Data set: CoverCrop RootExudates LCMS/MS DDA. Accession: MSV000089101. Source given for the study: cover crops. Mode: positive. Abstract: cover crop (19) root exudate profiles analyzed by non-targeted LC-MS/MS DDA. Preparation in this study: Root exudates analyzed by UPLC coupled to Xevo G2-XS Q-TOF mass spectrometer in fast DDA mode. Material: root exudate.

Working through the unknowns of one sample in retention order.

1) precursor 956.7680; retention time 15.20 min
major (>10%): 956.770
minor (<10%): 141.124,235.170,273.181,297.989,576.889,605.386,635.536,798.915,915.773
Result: Tentative composition C62H102NO6+.

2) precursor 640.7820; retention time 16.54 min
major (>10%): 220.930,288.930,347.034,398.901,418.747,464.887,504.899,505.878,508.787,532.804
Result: Likely inorganic or metal-containing ion.

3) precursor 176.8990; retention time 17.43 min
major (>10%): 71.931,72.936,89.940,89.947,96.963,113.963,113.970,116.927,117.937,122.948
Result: Likely inorganic or metal-containing ion.
